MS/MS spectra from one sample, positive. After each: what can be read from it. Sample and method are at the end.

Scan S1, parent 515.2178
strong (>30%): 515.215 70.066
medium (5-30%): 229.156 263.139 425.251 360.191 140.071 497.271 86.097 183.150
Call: Small ions: 140.071 C7H10NO2+, 86.097 C5H12N+, 70.066 C4H8N+. Possible markers: 86.097 (leucine or isoleucine immonium), 70.066 (proline immonium). No formula scored well. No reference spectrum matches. RT 635 s.

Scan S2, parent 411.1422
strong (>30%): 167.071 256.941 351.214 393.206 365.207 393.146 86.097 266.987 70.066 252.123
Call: Small ions: 86.097 C5H12N+, 70.066 C4H8N+. Possible markers: 86.097 (leucine or isoleucine immonium), 70.066 (proline immonium). No formula scored well. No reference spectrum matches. RT 635 s.

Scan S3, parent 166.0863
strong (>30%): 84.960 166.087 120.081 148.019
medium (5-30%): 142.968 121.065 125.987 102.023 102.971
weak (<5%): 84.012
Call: Neutral losses: CH3NO to 121.065, CH2O2 to 120.081. The ion is C9H12NO2+. RT 635 s.

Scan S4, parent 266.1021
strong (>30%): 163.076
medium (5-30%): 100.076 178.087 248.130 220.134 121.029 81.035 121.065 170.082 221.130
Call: Ion C13H16NO5+, likely [M+H]+ of C13H15NO5; structure open. A better scan would help confirm this. Estimated probability 0.83. RT 635 s.

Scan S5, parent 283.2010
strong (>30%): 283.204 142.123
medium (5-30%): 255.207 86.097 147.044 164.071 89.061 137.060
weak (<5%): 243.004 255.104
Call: Neutral losses: CO to 255.207. Ion C15H27N2O3+, likely [M+H]+ of C15H26N2O3; structure open. Likely class: Carboxylic acids and derivatives. Estimated probability 0.85. RT 635 s.
Possible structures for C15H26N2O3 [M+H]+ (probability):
  0.20 CCC(C)C1NC(=O)C(C(C)C)N(C2CCOC2)C1=O
  0.05 CC(C)CC1NC(=O)C(C(C)C)N(C2CCOC2)C1=O
  0.03 CC(C)C1C(=O)NC(C(C)(C)C)C(=O)N1C1CCOC1
  0.72 not listed

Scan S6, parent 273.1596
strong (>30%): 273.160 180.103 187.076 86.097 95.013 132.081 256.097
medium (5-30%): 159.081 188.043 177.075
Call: Small ions: 132.081 C9H10N+, 95.013 C5H3O2+, 86.097 C5H12N+. Possible markers: 86.097 (leucine or isoleucine immonium). Ranked ion formulas (unconfirmed): C16H21N2O2+ (score 0.82, explains 66%). Top candidate: [M+H]+ of C16H20N2O2. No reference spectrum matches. RT 635 s.

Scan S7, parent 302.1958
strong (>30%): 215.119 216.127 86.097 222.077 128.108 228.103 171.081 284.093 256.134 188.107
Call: Tentative composition C15H28NO5+. A better scan would help confirm this. Much of the strong signal is not assigned to this ion. RT 635 s.

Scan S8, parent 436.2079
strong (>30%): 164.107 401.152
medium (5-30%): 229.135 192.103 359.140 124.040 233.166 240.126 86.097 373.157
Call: Small ions: 164.107 C10H14NO+, 124.040 C6H6NO2+, 86.097 C5H12N+. No formula scored well. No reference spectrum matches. RT 636 s.

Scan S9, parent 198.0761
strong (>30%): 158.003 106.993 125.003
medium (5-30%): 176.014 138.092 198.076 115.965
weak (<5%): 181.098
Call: Tentative composition C9H12NO4+. Possibly formed in the source. Much of the strong signal is not assigned to this ion. RT 636 s.

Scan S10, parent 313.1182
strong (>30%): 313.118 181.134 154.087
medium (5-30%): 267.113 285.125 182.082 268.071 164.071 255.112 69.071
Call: Neutral losses: CO to 285.125, CH2O2 to 267.113. Small ions: 154.087 C8H12NO2+, 69.071 C5H9+. No formula scored well. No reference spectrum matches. RT 636 s.

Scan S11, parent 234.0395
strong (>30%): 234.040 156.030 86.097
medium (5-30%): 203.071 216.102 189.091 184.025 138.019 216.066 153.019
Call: Ion C11H8NO5+, likely [M+H]+ of C11H7NO5; structure open. RT 636 s.

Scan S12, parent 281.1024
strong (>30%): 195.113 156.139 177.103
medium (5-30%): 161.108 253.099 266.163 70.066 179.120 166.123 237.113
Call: Small ions: 161.108 C10H13N2+, 70.066 C4H8N+. No formula scored well. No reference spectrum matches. RT 636 s.

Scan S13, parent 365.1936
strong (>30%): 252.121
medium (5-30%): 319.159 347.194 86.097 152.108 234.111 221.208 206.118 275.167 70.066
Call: Small ions: 152.108 C9H14NO+, 86.097 C5H12N+, 70.066 C4H8N+. Possible markers: 86.097 (leucine or isoleucine immonium). No formula scored well. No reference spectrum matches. RT 636 s.

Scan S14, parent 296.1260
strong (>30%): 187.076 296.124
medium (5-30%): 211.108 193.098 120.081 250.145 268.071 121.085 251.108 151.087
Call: Small ions: 151.087 C8H11N2O+, 120.081 C8H10N+. No formula scored well. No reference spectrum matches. RT 636 s.

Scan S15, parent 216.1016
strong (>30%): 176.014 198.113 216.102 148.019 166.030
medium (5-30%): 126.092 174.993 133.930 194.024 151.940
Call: Reads as metal adduct ion. Estimated probability 0.52. RT 636 s.

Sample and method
Source given for the study: cereal vinegar sediment (food)
MS platform: Q Exactive HF-X
Preparation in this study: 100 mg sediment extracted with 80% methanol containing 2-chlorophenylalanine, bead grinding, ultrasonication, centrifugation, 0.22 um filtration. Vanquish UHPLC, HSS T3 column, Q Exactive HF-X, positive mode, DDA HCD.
Method: positive mode, HSS T3, Q Exactive HF-X
Material: cereal vinegar sediment
Extract: 80% methanol
Study: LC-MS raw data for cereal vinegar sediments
